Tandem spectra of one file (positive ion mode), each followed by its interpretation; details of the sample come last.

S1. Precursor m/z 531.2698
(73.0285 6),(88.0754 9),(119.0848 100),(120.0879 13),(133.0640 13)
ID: Small ions: 119.0848 C9H11+, 88.0754 C4H10NO+, 73.0285 C3H5O2+. Eluted at 19.4 min.

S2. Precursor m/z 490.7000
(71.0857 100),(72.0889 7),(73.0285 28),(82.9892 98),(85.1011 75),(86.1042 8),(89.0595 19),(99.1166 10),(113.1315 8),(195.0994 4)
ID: Small ions: 113.1315 C8H17+, 99.1166 C7H15+, 89.0595 C4H9O2+, 85.1011 C6H13+, 73.0285 C3H5O2+, 71.0857 C5H11+. Possible markers: 89.0595 (polyethylene glycol unit). Eluted at 19.4 min.

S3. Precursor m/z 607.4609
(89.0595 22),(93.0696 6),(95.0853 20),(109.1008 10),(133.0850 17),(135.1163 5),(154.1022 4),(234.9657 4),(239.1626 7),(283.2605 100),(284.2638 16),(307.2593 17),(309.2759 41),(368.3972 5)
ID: Small ions: 133.0850 C6H13O3+, 109.1008 C8H13+, 95.0853 C7H11+, 93.0696 C7H9+, 89.0595 C4H9O2+. Possible markers: 133.0850 (polyethylene glycol unit), 89.0595 (polyethylene glycol unit). Eluted at 19.5 min.

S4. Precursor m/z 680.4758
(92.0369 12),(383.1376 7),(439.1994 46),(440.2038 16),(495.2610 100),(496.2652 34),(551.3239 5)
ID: [M+NH4]+ of C42H63O4P; a weak lead is Tris(2,4-di-tert-butylphenyl)phosphate, CC(C)(C)c1ccc(OP(=O)(Oc2ccc(C(C)(C)C)cc2C(C)(C)C)Oc2ccc(C(C)(C)C)cc2C(C)(C)C)c(C(C)(C)C)c1 or something close to it. Eluted at 19.5 min.
Annotated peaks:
383.1376 C22H24O4P+
439.1994 C26H32O4P+
495.2610 C30H40O4P+
551.3239 C34H48O4P+
Chance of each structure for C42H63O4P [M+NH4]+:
Tris(2,4-di-tert-butylphenyl)phosphate, CC(C)(C)c1ccc(OP(=O)(Oc2ccc(C(C)(C)C)cc2C(C)(C)C)Oc2ccc(C(C)(C)C)cc2C(C)(C)C)c(C(C)(C)C)c1 0.47
tris(3,5-ditert-butylphenyl) phosphate, CC(C)(C)c1cc(OP(=O)(Oc2cc(C(C)(C)C)cc(C(C)(C)C)c2)Oc2cc(C(C)(C)C)cc(C(C)(C)C)c2)cc(C(C)(C)C)c1 0.03
none of these 0.50

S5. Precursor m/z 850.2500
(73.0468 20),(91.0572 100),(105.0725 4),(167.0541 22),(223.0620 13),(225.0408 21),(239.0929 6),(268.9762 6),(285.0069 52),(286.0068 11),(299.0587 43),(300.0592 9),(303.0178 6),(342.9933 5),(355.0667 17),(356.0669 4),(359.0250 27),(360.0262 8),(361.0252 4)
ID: Likely siloxane background ion. Eluted at 19.5 min.

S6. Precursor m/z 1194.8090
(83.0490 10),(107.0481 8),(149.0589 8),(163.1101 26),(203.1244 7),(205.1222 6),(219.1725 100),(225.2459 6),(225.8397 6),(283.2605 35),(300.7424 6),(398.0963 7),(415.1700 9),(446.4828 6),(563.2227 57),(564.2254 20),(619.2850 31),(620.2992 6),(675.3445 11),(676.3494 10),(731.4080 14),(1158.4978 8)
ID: [M+NH4]+ of C73H108O12; a weak lead is Antioxidant 1010, CC(C)(C)c1cc(CCC(=O)OCC(COC(=O)CCc2cc(C(C)(C)C)c(O)c(C(C)(C)C)c2)(COC(=O)CCc2cc(C(C)(C)C)c(O)c(C(C)(C)C)c2)COC(=O)CCc2cc(C(C)(C)C)c(O)c(C(C)(C)C)c2)cc(C(C)(C)C)c1O or something close to it. Eluted at 19.5 min.
Annotated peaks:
83.0490 C5H7O+
107.0481 C7H7O+
149.0589 C9H9O2+
163.1101 C11H15O+
219.1725 C15H23O+
283.2605 C18H35O2+
731.4080 C44H59O9+
Chance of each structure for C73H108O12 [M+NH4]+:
Antioxidant 1010, CC(C)(C)c1cc(CCC(=O)OCC(COC(=O)CCc2cc(C(C)(C)C)c(O)c(C(C)(C)C)c2)(COC(=O)CCc2cc(C(C)(C)C)c(O)c(C(C)(C)C)c2)COC(=O)CCc2cc(C(C)(C)C)c(O)c(C(C)(C)C)c2)cc(C(C)(C)C)c1O 0.47
CC(C)(C)c1cc(CCC(=O)OCC(COC(=O)CCc2cc(C(C)(C)C)c(O)cc2C(C)(C)C)(COC(=O)CCc2cc(C(C)(C)C)c(O)cc2C(C)(C)C)COC(=O)CCc2cc(C(C)(C)C)c(O)cc2C(C)(C)C)c(C(C)(C)C)cc1O 0.03
none of these 0.50

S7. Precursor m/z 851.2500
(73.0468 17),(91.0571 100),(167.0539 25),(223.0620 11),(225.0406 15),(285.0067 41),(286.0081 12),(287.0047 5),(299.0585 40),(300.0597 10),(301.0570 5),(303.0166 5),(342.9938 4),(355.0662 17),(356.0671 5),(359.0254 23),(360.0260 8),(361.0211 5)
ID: Likely siloxane background ion. Eluted at 19.5 min.

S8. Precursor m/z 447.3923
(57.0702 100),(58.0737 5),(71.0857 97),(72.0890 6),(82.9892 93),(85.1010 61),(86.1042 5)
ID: C26H56O3P+; most likely C26H55O3P as [M+H]+. No structure assigned. Eluted at 19.5 min.
Annotated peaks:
57.0702 C4H9+
71.0857 C5H11+
82.9892 H4O3P+
85.1010 C6H13+
Chance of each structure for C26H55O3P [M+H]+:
ditridecyl hydrogen phosphite, CCCCCCCCCCCCCOP(O)OCCCCCCCCCCCCC 0.30
bis(11-methyldodecyl) hydrogen phosphite, CC(C)CCCCCCCCCCOP(O)OCCCCCCCCCCC(C)C 0.07
octyl bis(3,5,5-trimethylhexyl) phosphite, CCCCCCCCOP(OCCC(C)CC(C)(C)C)OCCC(C)CC(C)(C)C 0.04
decyl dioctyl phosphite, CCCCCCCCCCOP(OCCCCCCCC)OCCCCCCCC 0.04
CC(C)CCCCCCCOP(OCCCCCC(C)C)OCCCCCC(C)C (in silico) 0.03
none of these 0.52

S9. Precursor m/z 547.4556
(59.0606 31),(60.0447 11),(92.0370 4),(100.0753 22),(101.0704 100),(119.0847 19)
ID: Small ions: 119.0847 C9H11+, 101.0704 C4H9N2O+, 100.0753 C5H10NO+, 60.0447 C2H6NO+, 59.0606 C2H7N2+. Eluted at 19.5 min.

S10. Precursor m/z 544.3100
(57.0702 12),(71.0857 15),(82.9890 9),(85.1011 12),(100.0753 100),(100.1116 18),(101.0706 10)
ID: Small ions: 101.0706 C4H9N2O+, 100.1116 C6H14N+, 100.0753 C5H10NO+, 85.1011 C6H13+, 71.0857 C5H11+, 57.0702 C4H9+. Eluted at 19.6 min.

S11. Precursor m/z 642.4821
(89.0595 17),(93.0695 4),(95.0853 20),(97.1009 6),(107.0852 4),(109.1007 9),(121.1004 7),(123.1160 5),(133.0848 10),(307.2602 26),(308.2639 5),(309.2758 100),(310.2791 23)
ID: Formula candidates: C43H64NO3+, score 0.18. Small ions: 133.0848 C6H13O3+, 121.1004 C9H13+, 109.1007 C8H13+, 97.1009 C7H13+, 95.0853 C7H11+, 89.0595 C4H9O2+. Possible markers: 89.0595 (polyethylene glycol unit). Eluted at 19.6 min.

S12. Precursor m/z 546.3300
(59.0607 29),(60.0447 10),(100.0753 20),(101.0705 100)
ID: Small ions: 101.0705 C4H9N2O+, 100.0753 C5H10NO+, 60.0447 C2H6NO+, 59.0607 C2H7N2+. Eluted at 19.6 min.

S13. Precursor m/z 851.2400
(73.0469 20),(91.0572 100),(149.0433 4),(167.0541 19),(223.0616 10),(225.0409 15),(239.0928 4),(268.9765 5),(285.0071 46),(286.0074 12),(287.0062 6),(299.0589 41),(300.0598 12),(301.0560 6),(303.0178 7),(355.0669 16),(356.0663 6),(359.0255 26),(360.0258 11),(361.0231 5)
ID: Likely siloxane background ion. Eluted at 19.7 min.

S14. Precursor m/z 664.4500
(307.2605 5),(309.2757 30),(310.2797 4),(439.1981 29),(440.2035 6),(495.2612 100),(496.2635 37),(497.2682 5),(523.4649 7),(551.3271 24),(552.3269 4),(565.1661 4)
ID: [M+H]+ of C42H63O4P; best candidate, uncertain: Tris(2,4-di-tert-butylphenyl)phosphate, CC(C)(C)c1ccc(OP(=O)(Oc2ccc(C(C)(C)C)cc2C(C)(C)C)Oc2ccc(C(C)(C)C)cc2C(C)(C)C)c(C(C)(C)C)c1. What was isolated is the M+1 isotope of that ion. Eluted at 19.8 min.

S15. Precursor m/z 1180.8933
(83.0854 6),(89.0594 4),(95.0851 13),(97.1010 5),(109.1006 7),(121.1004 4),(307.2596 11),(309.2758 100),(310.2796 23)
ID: Tentative composition C64H126NO17+. Eluted at 19.8 min.
Annotated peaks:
83.0854 C6H11+
95.0851 C7H11+
97.1010 C7H13+
109.1006 C8H13+
121.1004 C9H13+
309.2758 C20H37O2+
Chance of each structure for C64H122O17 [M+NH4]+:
CCCCCCCCC=CCCCCCCCC(=O)OCCOCCOCCOCCOCCOCCOCCOCCOCCOCCOCCOCCOCCOCCOC(=O)CCCCCCCC=CCCCCCCCC (in silico) 0.17
none of these 0.83

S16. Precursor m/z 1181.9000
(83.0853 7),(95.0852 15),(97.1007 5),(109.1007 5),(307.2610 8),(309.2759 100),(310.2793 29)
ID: Small ions: 109.1007 C8H13+, 97.1007 C7H13+, 95.0852 C7H11+, 83.0853 C6H11+. Eluted at 19.8 min.

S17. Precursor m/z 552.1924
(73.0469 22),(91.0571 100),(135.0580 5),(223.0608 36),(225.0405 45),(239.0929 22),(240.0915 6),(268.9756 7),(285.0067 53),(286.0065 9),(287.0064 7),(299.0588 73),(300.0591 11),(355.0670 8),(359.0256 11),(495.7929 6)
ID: Likely siloxane background ion. Eluted at 19.8 min.

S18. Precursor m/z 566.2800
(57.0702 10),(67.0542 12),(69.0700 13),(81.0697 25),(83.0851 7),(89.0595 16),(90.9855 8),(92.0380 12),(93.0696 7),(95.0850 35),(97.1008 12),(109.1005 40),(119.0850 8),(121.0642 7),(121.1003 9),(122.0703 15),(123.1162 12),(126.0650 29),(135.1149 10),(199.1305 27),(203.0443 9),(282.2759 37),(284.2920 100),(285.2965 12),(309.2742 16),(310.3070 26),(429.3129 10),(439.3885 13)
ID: Small ions: 126.0650 C5H8N3O+, 123.1162 C9H15+, 122.0703 C6H8N3+, 121.1003 C9H13+, 121.0642 C8H9O+, 119.0850 C9H11+, 109.1005 C8H13+, 97.1008 C7H13+, 95.0850 C7H11+, 93.0696 C7H9+, 89.0595 C4H9O2+, 83.0851 C6H11+, 81.0697 C6H9+, 69.0700 C5H9+, 67.0542 C5H7+, 57.0702 C4H9+. Possible markers: 89.0595 (polyethylene glycol unit). Eluted at 19.8 min.

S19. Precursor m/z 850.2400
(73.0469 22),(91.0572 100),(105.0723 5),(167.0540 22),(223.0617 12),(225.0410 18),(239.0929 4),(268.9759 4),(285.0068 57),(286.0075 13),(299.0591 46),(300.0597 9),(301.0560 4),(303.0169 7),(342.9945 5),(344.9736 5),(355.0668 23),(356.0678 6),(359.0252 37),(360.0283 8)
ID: Likely siloxane background ion. Eluted at 19.9 min.

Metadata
Species: Theonella swinhoei
Instrument: Q Exactive
Study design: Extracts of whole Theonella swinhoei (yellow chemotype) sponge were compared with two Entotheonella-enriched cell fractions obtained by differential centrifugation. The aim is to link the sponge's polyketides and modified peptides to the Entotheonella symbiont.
Run details: strain: yellow chemotype
Data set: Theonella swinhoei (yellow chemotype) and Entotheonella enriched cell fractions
